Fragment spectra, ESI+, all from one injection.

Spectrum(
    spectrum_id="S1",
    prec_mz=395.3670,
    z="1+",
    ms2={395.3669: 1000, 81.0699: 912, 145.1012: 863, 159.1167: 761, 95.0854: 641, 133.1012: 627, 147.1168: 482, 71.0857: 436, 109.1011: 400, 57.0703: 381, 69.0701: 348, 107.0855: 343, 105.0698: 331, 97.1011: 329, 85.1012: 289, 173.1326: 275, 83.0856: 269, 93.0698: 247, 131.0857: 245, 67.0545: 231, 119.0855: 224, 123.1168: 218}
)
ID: Likely formula C29H50O2 ([M+H-2H2O]+, ion C29H47+). Class: Steroids and steroid derivatives. Retention time: 5.6 min.
Peak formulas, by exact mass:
395.3669 precursor
173.1326 C13H17+
159.1167 C12H15+
147.1168 C11H15+
145.1012 C11H13+
133.1012 C10H13+
131.0857 C10H11+
123.1168 C9H15+
119.0855 C9H11+
109.1011 C8H13+
107.0855 C8H11+
105.0698 C8H9+
97.1011 C7H13+
95.0854 C7H11+
93.0698 C7H9+
85.1012 C6H13+
83.0856 C6H11+
81.0699 C6H9+
71.0857 C5H11+
69.0701 C5H9+
67.0545 C5H7+
57.0703 C4H9+

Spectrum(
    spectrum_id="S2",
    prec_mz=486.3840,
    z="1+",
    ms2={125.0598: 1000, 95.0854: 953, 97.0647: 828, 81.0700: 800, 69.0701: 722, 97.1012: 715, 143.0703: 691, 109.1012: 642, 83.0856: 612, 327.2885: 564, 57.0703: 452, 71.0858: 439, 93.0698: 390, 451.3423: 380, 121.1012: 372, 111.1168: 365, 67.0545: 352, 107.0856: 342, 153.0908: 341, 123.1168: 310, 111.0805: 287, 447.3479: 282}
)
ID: Likely formula C27H48O6 ([M+NH4]+, ion C27H52NO6+). A better scan would help confirm this. Retention time: 5.6 min.
Peak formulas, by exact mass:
451.3423 C27H47O5+ loss of H2O + NH3
327.2885 C20H39O3+ loss of C7H13NO3
153.0908 C9H13O2+
143.0703 C7H11O3+
125.0598 C7H9O2+
123.1168 C9H15+
111.1168 C8H15+
111.0805 C7H11O+
109.1012 C8H13+
107.0856 C8H11+
97.1012 C7H13+
97.0647 C6H9O+
95.0854 C7H11+
93.0698 C7H9+
83.0856 C6H11+
81.0700 C6H9+
71.0858 C5H11+
69.0701 C5H9+
67.0545 C5H7+
57.0703 C4H9+

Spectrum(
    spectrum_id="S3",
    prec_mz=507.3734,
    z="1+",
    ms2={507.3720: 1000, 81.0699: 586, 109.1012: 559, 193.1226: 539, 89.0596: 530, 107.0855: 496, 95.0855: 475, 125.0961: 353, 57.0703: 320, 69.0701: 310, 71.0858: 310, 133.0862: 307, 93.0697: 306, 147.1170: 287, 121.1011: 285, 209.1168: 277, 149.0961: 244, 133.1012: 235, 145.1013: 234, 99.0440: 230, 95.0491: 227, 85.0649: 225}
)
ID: Fragments with one fitting formula: 147.1170 C11H15+, 145.1013 C11H13+, 89.0596 C4H9O2+, 71.0858 C5H11+, 69.0701 C5H9+, 57.0703 C4H9+. Commonly read as 89.0596 (polyethylene glycol unit), though other structures fit. Retention time: 5.6 min.

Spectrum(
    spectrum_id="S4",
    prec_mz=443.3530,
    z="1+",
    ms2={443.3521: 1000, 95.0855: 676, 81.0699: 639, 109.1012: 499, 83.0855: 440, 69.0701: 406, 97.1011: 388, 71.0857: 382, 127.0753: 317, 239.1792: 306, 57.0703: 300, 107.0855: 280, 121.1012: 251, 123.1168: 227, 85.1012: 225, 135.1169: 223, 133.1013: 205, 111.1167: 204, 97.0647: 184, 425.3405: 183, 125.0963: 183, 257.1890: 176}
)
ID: Likely formula C29H46O3 ([M+H]+, ion C29H47O3+). Retention time: 5.6 min.
Peak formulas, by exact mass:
443.3521 precursor
425.3405 C29H45O2+ loss of H2O
257.1890 C18H25O+ loss of C11H22O2
239.1792 C18H23+
135.1169 C10H15+
133.1013 C10H13+
127.0753 C7H11O2+
123.1168 C9H15+
111.1167 C8H15+
109.1012 C8H13+
107.0855 C8H11+
97.1011 C7H13+
97.0647 C6H9O+
95.0855 C7H11+
85.1012 C6H13+
83.0855 C6H11+
81.0699 C6H9+
71.0857 C5H11+
69.0701 C5H9+
57.0703 C4H9+

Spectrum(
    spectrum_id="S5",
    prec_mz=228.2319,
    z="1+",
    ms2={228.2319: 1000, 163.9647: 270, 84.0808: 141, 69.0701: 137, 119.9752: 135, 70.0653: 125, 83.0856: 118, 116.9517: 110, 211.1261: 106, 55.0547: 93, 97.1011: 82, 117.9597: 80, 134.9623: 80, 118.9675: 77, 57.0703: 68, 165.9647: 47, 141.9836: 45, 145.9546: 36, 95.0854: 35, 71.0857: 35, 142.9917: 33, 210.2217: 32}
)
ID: Ion formula probably C14H30NO+. A better scan would help confirm this. Retention time: 5.6 min.

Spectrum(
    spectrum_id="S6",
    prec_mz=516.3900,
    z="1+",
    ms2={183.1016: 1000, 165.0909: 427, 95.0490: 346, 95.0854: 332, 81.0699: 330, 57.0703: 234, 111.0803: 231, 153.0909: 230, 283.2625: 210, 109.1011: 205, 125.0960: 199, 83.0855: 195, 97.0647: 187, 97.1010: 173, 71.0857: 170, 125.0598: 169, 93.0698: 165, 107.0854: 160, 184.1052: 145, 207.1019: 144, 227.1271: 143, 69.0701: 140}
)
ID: Likely formula C28H50O7 ([M+NH4]+, ion C28H54NO7+). Retention time: 5.6 min.
Peak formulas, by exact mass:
283.2625 C18H35O2+
227.1271 C12H19O4+
207.1019 C12H15O3+
183.1016 C10H15O3+
165.0909 C10H13O2+
153.0909 C9H13O2+
125.0598 C7H9O2+
111.0803 C7H11O+
109.1011 C8H13+
107.0854 C8H11+
97.1010 C7H13+
97.0647 C6H9O+
95.0854 C7H11+
95.0490 C6H7O+
93.0698 C7H9+
83.0855 C6H11+
81.0699 C6H9+
71.0857 C5H11+
69.0701 C5H9+
57.0703 C4H9+

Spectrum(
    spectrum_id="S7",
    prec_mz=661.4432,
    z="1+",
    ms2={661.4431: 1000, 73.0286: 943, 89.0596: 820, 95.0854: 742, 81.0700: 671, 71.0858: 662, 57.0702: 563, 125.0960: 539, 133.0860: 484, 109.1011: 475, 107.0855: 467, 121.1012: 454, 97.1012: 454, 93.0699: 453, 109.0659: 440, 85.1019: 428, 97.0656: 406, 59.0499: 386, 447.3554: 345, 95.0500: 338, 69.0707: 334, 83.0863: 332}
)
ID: Ion formula probably C33H66NaO11+. Another ion of the same compound would help confirm this. Retention time: 5.6 min.
Peak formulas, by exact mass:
661.4431 precursor
133.0860 C6H13O3+
109.1011 C8H13+
109.0659 C7H9O+
107.0855 C8H11+
97.1012 C7H13+
97.0656 C6H9O+
95.0854 C7H11+
95.0500 C6H7O+
93.0699 C7H9+
89.0596 C4H9O2+
85.1019 C6H13+
83.0863 C6H11+
81.0700 C6H9+
73.0286 C3H5O2+
71.0858 C5H11+
69.0707 C5H9+
59.0499 C3H7O+
57.0702 C4H9+

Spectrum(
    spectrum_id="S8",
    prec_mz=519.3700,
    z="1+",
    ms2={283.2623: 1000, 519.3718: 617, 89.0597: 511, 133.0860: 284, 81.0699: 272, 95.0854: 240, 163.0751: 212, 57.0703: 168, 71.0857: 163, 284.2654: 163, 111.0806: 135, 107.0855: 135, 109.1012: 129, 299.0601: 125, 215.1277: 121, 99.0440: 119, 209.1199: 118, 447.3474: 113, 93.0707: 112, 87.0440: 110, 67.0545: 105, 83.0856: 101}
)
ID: Fragments with one fitting formula: 93.0707 C7H9+, 89.0597 C4H9O2+, 87.0440 C4H7O2+, 83.0856 C6H11+, 71.0857 C5H11+, 67.0545 C5H7+, 57.0703 C4H9+. Commonly read as 89.0597 (polyethylene glycol unit), though other structures fit. Retention time: 5.6 min.

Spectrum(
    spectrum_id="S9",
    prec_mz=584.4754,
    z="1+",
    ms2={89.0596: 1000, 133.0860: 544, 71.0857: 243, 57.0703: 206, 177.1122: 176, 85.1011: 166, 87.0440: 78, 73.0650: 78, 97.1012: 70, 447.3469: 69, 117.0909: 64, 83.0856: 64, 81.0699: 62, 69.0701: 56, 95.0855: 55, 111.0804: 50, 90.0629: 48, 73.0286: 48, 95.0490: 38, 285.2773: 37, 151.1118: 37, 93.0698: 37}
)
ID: Tentatively CCCCCCCCCCCCCCOCCOCCOCCOCCOCCOCCOCCOCCO or a related isomer (C30H62O9, [M+NH4]+). Retention time: 5.6 min.
Peak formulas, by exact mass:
177.1122 C8H17O4+
133.0860 C6H13O3+
117.0909 C6H13O2+
111.0804 C7H11O+
97.1012 C7H13+
95.0855 C7H11+
89.0596 C4H9O2+
87.0440 C4H7O2+
85.1011 C6H13+
83.0856 C6H11+
81.0699 C6H9+
73.0650 C4H9O+
73.0286 C3H5O2+
71.0857 C5H11+
69.0701 C5H9+
57.0703 C4H9+
Ranked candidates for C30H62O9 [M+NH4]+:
CCCCCCCCCCCCCCOCCOCCOCCOCCOCCOCCOCCOCCO 0.58
something else 0.42

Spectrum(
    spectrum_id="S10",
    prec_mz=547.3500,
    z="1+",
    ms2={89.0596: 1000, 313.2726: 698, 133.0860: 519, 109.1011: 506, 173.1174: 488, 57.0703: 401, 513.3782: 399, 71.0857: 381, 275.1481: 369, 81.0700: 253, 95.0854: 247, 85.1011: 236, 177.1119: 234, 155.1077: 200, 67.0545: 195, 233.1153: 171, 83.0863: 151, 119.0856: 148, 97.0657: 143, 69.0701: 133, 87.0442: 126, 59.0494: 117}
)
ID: Fragments with one fitting formula: 89.0596 C4H9O2+, 87.0442 C4H7O2+, 85.1011 C6H13+, 83.0863 C6H11+, 71.0857 C5H11+, 69.0701 C5H9+, 67.0545 C5H7+, 59.0494 C3H7O+, 57.0703 C4H9+. Commonly read as 89.0596 (polyethylene glycol unit), though other structures fit. Formula candidates: C28H51O10+, score 0.11. Retention time: 5.6 min.

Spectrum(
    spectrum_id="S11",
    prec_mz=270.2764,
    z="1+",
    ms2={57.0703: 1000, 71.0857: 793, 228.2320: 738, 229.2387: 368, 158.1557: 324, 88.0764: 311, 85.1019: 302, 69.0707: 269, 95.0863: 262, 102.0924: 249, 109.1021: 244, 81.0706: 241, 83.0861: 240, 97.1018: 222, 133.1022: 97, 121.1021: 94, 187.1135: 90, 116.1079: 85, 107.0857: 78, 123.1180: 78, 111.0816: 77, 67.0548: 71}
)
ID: Fragments with one fitting formula: 69.0707 C5H9+, 67.0548 C5H7+, 57.0703 C4H9+. Formula candidates: C17H36NO+, score 0.28. Retention time: 5.6 min.

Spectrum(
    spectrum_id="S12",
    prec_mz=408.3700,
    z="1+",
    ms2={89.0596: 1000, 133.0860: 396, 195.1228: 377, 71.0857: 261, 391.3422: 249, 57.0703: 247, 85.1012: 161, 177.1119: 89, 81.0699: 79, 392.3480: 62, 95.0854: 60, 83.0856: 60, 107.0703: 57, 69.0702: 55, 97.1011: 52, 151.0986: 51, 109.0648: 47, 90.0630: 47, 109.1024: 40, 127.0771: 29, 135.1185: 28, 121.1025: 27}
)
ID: Tentatively 2-[2-[2-(2-tetradecoxyethoxy)ethoxy]ethoxy]ethanol, CCCCCCCCCCCCCCOCCOCCOCCOCCO or a related isomer (C22H46O5, [M+NH4]+). Class: Organooxygen compounds. Retention time: 5.7 min.
Peak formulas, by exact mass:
391.3422 C22H47O5+ loss of NH3
195.1228 C8H19O5+
109.0648 C7H9O+
107.0703 C4H11O3+
97.1011 C7H13+
95.0854 C7H11+
85.1012 C6H13+
83.0856 C6H11+
81.0699 C6H9+
71.0857 C5H11+
69.0702 C5H9+
57.0703 C4H9+
Ranked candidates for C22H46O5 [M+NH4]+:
2-[2-[2-(2-tetradecoxyethoxy)ethoxy]ethoxy]ethanol, CCCCCCCCCCCCCCOCCOCCOCCOCCO 0.68
something else 0.32

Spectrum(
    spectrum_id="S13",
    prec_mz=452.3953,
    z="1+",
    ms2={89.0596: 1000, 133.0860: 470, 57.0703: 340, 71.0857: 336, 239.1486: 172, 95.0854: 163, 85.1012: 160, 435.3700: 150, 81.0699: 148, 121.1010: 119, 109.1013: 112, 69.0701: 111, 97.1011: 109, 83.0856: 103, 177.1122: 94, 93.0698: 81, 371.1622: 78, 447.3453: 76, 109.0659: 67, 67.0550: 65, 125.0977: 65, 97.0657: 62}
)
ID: Tentatively CCCCCCCCCCCCCCOCCOCCOCCOCCOCCO or a related isomer (C24H50O6, [M+NH4]+). Retention time: 5.7 min.
Peak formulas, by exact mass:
435.3700 C24H51O6+ loss of NH3
239.1486 C10H23O6+
109.1013 C8H13+
109.0659 C7H9O+
97.1011 C7H13+
97.0657 C6H9O+
95.0854 C7H11+
93.0698 C7H9+
85.1012 C6H13+
83.0856 C6H11+
81.0699 C6H9+
71.0857 C5H11+
69.0701 C5H9+
67.0550 C5H7+
57.0703 C4H9+
Ranked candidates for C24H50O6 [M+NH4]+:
CCCCCCCCCCCCCCOCCOCCOCCOCCOCCO 0.51
something else 0.49

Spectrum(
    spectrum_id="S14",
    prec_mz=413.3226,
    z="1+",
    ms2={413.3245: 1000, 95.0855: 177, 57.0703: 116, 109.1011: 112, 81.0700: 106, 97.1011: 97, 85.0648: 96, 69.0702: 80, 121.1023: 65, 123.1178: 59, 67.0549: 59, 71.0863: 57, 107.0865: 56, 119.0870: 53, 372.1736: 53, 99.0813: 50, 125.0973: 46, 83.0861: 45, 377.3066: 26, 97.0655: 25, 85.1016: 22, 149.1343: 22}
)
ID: Fragments with one fitting formula: 123.1178 C9H15+, 107.0865 C8H11+, 97.1011 C7H13+, 85.1016 C6H13+, 83.0861 C6H11+, 81.0700 C6H9+, 71.0863 C5H11+, 69.0702 C5H9+, 67.0549 C5H7+, 57.0703 C4H9+. Formula candidates: C24H45O5+, score 0.32. Retention time: 5.7 min.

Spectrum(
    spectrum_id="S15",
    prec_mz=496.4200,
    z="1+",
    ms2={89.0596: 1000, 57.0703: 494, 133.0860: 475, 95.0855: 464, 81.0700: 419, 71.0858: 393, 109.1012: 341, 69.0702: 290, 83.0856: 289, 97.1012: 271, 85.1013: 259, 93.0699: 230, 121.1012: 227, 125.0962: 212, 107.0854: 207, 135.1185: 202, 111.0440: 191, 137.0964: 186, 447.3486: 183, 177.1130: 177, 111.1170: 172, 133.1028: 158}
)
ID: Likely formula C26H54O7 ([M+NH4]+, ion C26H58NO7+). A better scan would help confirm this. Retention time: 5.7 min.
Peak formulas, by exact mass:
137.0964 C9H13O+
135.1185 C10H15+
133.1028 C10H13+
111.1170 C8H15+
111.0440 C6H7O2+
109.1012 C8H13+
107.0854 C8H11+
97.1012 C7H13+
95.0855 C7H11+
93.0699 C7H9+
85.1013 C6H13+
83.0856 C6H11+
81.0700 C6H9+
71.0858 C5H11+
69.0702 C5H9+
57.0703 C4H9+
Ranked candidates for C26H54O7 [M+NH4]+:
3,6,9,12,15,18-Hexaoxadotriacontan-1-ol, CCCCCCCCCCCCCCOCCOCCOCCOCCOCCOCCO 0.30
CCCCCCCCCCCCC(C)OCCOCCOCCOCCOCCOCCO (in silico) 0.06
something else 0.64

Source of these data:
Source: Homo sapiens
MS platform: Q Exactive
Preparation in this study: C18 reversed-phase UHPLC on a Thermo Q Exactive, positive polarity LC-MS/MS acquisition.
Material: feces
Method: C18 RP-UHPLC, positive mode, Q Exactive
Dataset: ONR HumanStudy
Tags: Sleep
